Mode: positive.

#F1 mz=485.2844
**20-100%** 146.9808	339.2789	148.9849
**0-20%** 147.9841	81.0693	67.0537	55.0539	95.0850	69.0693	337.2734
Small ions: 95.0850 C7H11+, 81.0693 C6H9+, 69.0693 C5H9+, 67.0537 C5H7+, 55.0539 C4H7+. Formula: undetermined. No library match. RT = 13.1 min

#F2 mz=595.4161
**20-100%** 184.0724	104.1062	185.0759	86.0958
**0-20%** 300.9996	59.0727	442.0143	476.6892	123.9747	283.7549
Small ions: 104.1062 C5H14NO+, 86.0958 C5H12N+. Commonly read as 104.1062 (choline), though other structures fit. Formula: undetermined. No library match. RT = 13.1 min

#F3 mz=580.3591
**20-100%** 104.1062 [C5H14NO+]	184.0725 [C5H15NO4P+]	86.0958 [C5H12N+]
**0-20%** 198.9671	180.9568	478.2571	67.0538 [C5H7+]	60.0805 [C3H10N+]	95.0848 [C7H11+]	57.0696 [C4H9+]
Tentatively the lipid PE 23:1;O (C28H54NO9P, [M+H]+). A better scan would help confirm this. RT = 13.2 min

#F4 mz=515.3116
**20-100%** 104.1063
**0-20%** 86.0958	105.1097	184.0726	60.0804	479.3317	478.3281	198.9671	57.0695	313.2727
Small ions: 104.1063 C5H14NO+, 86.0958 C5H12N+. Commonly read as 104.1063 (choline), though other structures fit. Formula: undetermined. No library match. RT = 13.3 min

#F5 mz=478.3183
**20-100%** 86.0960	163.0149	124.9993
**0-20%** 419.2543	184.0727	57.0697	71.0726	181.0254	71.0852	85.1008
Small ions: 86.0960 C5H12N+, 71.0852 C5H11+, 57.0697 C4H9+. Formula: undetermined. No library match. RT = 13.3 min

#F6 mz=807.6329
**20-100%** 86.0957 [C5H12N+]	624.5659	146.9809 [C2H5NaO4P+]	184.0727	104.1062 [C5H14NO+]
**0-20%** 748.5618	71.0725	504.3430 [C26H51NO6P+]	124.9988	163.0148
Ion C45H89N2NaO6P+, likely [M+Na]+ of C45H89N2O6P; structure open. RT = 13.3 min

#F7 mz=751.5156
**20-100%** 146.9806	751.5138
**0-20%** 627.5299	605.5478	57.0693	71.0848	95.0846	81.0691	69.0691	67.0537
Small ions: 95.0846 C7H11+, 81.0691 C6H9+, 71.0848 C5H11+, 69.0691 C5H9+, 57.0693 C4H9+. Formula: undetermined. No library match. RT = 13.5 min

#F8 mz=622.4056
**20-100%** 184.0726 [C5H15NO4P+]
**0-20%** 185.0757	86.0957 [C5H12N+]	95.0848 [C7H11+]	124.9990 [C2H6O4P+]	81.0693 [C6H9+]	57.0694 [C4H9+]	67.0536	71.0849	69.0693
Tentatively the lipid PC 23:1;O (C31H60NO9P, [M+H]+). RT = 13.7 min

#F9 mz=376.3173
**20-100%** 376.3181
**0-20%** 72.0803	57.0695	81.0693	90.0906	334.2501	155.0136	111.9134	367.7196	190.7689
Small ions: 90.0906 C4H12NO+, 81.0693 C6H9+, 72.0803 C4H10N+, 57.0695 C4H9+. Formula: undetermined. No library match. RT = 13.7 min

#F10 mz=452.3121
**20-100%** 280.2987 [C19H38N+]	298.3092 [C19H40NO+]
**0-20%** 434.3019	84.0801 [C5H10N+]	452.3126 [precursor]	171.0884	315.3000
Tentatively the lipid LPE O-17:1 (C22H46NO6P, [M+H]+). RT = 13.7 min

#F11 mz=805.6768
**20-100%** 104.1062 [C5H14NO+]
**0-20%** 184.0724 [C5H15NO4P+]	86.0957 [C5H12N+]	105.1096	60.0803 [C3H10N+]	185.0753	124.9990
Probably PC O-37:1, C45H90NO7P, as [M+NH4]+. RT = 13.7 min

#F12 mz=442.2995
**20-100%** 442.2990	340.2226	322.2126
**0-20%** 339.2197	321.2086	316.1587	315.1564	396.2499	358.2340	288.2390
Tentative composition C26H42NaO4+. The selected precursor is its M+1 isotope peak. RT = 13.8 min

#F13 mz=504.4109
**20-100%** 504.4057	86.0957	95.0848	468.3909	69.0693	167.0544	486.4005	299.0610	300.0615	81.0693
Small ions: 95.0848 C7H11+, 86.0957 C5H12N+, 81.0693 C6H9+, 69.0693 C5H9+. Formula: undetermined. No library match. RT = 13.9 min

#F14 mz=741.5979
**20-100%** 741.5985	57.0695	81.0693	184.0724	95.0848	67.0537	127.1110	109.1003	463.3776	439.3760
Small ions: 127.1110 C8H15O+, 109.1003 C8H13+, 95.0848 C7H11+, 81.0693 C6H9+, 67.0537 C5H7+, 57.0695 C4H9+. Formula: undetermined. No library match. RT = 13.9 min

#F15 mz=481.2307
**20-100%** 481.2305 [precursor]	120.9650	195.0014 [C3H9NaO6P+]	95.0845 [C7H11+]
**0-20%** 401.2646 [C23H38NaO4+]	81.0690 [C6H9+]	383.2525 [C23H36NaO3+]	67.0535 [C5H7+]	463.2177 [C23H37NaO6P+]	361.2718
The ion is C23H39NaO7P+. Class: Glycerophospholipids. RT = 13.9 min

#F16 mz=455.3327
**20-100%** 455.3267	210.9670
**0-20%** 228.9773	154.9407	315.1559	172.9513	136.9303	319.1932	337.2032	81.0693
Small ions: 81.0693 C6H9+. Formula: undetermined. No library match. RT = 13.9 min

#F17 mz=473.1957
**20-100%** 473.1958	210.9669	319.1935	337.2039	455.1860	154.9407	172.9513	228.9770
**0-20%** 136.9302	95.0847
Small ions: 95.0847 C7H11+. Formula: undetermined. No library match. RT = 13.9 min

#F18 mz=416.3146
**20-100%** 76.0387 [C2H6NO2+]	57.0331 [C3H5O+]	75.0435 [C3H7O2+]	95.0848 [C7H11+]	57.0695 [C4H9+]	81.0693 [C6H9+]	323.2721 [C24H35+]	71.0850 [C5H11+]	109.1004 [C8H13+]	73.0462
[M+H-H2O]+ of C26H43NO4, probably Glycolithocholic acid, CC(CCC(=O)NCC(=O)O)C1CCC2C3CCC4CC(O)CCC4(C)C3CCC12C. Class: Steroids and steroid derivatives. RT = 14.1 min.
Possible structures for C26H43NO4 [M+H-H2O]+ (probability): Glycolithocholic acid, CC(CCC(=O)NCC(=O)O)C1CCC2C3CCC4CC(O)CCC4(C)C3CCC12C (80%) | none of these (20%)

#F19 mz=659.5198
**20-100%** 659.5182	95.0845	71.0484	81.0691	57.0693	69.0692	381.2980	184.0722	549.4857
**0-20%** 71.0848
Small ions: 95.0845 C7H11+, 81.0691 C6H9+, 71.0848 C5H11+, 71.0484 C4H7O+, 69.0692 C5H9+, 57.0693 C4H9+. Formula: undetermined. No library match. RT = 14.1 min

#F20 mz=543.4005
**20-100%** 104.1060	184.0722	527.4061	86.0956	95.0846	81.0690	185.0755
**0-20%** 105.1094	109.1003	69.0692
Small ions: 109.1003 C8H13+, 104.1060 C5H14NO+, 95.0846 C7H11+, 86.0956 C5H12N+, 81.0690 C6H9+, 69.0692 C5H9+. Commonly read as 104.1060 (choline), though other structures fit. Formula: undetermined. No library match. RT = 14.1 min

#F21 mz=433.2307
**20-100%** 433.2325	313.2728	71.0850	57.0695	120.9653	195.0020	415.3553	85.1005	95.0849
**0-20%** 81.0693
Small ions: 95.0849 C7H11+, 85.1005 C6H13+, 81.0693 C6H9+, 71.0850 C5H11+, 57.0695 C4H9+. Formula: undetermined. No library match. RT = 14.2 min

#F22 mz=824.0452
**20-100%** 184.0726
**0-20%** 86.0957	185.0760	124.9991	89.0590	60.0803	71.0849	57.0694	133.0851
Small ions: 89.0590 C4H9O2+, 86.0957 C5H12N+. Formula: undetermined. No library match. RT = 14.2 min

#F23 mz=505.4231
**20-100%** 505.4200 [precursor]	81.0692 [C6H9+]	95.0848 [C7H11+]	111.0433 [C6H7O2+]	57.0694 [C4H9+]	67.0536 [C5H7+]	71.0850 [C5H11+]	469.4017 [C32H53O2+]	69.0693 [C5H9+]	109.1006 [C8H13+]
Tentative composition C32H57O4+. RT = 14.2 min

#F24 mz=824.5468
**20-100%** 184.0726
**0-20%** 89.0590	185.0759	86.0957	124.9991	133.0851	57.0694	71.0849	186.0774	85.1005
Small ions: 133.0851 C6H13O3+, 89.0590 C4H9O2+, 86.0957 C5H12N+, 71.0849 C5H11+, 57.0694 C4H9+. Commonly read as 89.0590 (polyethylene glycol unit), though other structures fit. Formula: undetermined. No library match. RT = 14.2 min

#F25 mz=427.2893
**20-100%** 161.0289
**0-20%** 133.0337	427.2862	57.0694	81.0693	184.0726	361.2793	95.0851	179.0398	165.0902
Small ions: 81.0693 C6H9+, 57.0694 C4H9+. Formula: undetermined. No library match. RT = 14.3 min

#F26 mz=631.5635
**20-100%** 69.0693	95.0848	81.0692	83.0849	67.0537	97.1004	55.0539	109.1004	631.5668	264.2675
Ranked ion formulas (unconfirmed): C41H75O4+, score 0.80. If right, neutral C41H74O4, [M+H]+. If C41H75O4+: fragment formulas: 109.1004 C8H13+, 97.1004 C7H13+, 95.0848 C7H11+, 83.0849 C6H11+, 81.0692 C6H9+, 69.0693 C5H9+, 67.0537 C5H7+, 55.0539 C4H7+. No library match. RT = 14.3 min

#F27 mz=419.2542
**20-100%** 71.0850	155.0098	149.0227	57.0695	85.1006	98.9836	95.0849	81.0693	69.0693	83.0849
Ranked ion formulas (unconfirmed): C21H40O6P+, score 0.66; C26H36NaO3+, score 0.11. If right, neutral C21H39O6P, [M+H]+. If C21H40O6P+: main product ions: 155.0098 C3H8O5P+, 149.0227 C8H5O3+, 98.9836 H4O4P+, 95.0849 C7H11+, 85.1006 C6H13+, 83.0849 C6H11+, 81.0693 C6H9+, 71.0850 C5H11+, 69.0693 C5H9+, 57.0695 C4H9+. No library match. RT = 14.3 min

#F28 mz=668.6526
**20-100%** 60.0440 [C2H6NO+]	282.2785	300.2890	264.2678 [C18H34N+]	650.6421 [C42H84NO3+]	89.0590
**0-20%** 57.0695 [C4H9+]	184.0725	71.0850 [C5H11+]	85.1005 [C6H13+]
Probably Cer 42:0;O3, C42H85NO4, as [M+H]+. RT = 14.3 min

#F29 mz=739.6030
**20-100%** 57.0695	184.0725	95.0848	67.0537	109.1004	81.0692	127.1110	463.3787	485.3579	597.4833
Small ions: 127.1110 C8H15O+, 109.1004 C8H13+, 95.0848 C7H11+, 81.0692 C6H9+, 67.0537 C5H7+, 57.0695 C4H9+. Formula: undetermined. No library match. RT = 14.3 min

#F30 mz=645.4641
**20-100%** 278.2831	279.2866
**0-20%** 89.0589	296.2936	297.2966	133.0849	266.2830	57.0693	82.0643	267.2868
Small ions: 133.0849 C6H13O3+, 89.0589 C4H9O2+, 82.0643 C5H8N+, 57.0693 C4H9+. Commonly read as 89.0589 (polyethylene glycol unit), though other structures fit. Formula: undetermined. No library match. RT = 14.3 min

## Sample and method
Organism: Homo sapiens
Instrument: Orbitrap Fusion Lumos
Study design: Reference plasma materials (RM 8231 Frozen Human Plasma Suite and SRM 1950) were analysed by LC-MS metabolomics for quality assurance. The suite has several plasma materials measured in replicate, with experimental blanks.
This injection: extract: cold ethanol protein precipitation; group: suite 1 material C; method: C18 HSS T3, positive mode; material: plasma (NIST RM 8231 suite)
Dataset: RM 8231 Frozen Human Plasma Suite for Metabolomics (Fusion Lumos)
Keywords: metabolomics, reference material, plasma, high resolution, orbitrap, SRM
